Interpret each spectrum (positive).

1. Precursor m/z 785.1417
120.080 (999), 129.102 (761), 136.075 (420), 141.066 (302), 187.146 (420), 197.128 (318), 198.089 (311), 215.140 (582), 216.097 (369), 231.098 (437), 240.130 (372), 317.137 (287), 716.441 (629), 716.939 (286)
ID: By mass alone: 120.080 C8H10N+. Possible markers: 120.080 (phenylalanine immonium). No formula scored well. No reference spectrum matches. It comes off at 403 s.

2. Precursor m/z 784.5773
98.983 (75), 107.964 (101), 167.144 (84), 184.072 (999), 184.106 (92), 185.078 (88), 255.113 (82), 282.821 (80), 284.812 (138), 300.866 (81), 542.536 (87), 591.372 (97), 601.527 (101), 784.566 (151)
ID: C44H83NO8P+; most likely C44H82NO8P as [M+H]+. No structure assigned. It comes off at 814 s.
Annotated peaks: 601.527: C36H74O4P+ loss of C8H9NO4 | 255.113: C13H20O3P+ | 184.072: C5H15NO4P+ | 167.144: C11H19O+ | 98.983: H4O4P+

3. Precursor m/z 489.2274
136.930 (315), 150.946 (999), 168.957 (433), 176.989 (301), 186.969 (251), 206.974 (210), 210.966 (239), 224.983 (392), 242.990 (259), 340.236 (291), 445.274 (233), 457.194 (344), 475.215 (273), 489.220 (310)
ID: No formula scored well. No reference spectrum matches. It comes off at 582 s.

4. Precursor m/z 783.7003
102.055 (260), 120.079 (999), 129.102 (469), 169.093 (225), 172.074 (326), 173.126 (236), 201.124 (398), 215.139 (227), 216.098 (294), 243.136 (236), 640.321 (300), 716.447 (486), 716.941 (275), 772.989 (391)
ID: By mass alone: 102.055 C4H8NO2+. No formula scored well. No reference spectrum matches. It comes off at 425 s.

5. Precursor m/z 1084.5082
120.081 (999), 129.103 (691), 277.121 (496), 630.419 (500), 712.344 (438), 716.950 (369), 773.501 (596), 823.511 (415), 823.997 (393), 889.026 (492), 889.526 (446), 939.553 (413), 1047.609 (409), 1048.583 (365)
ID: By mass alone: 129.103 C6H13N2O+, 120.081 C8H10N+. Possible markers: 120.081 (phenylalanine immonium). No formula scored well. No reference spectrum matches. It comes off at 407 s.

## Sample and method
Organism: Homo sapiens
Instrument: maXis
Method: aqueous extract, maXis
Material: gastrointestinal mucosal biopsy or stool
Data set: Human dataset
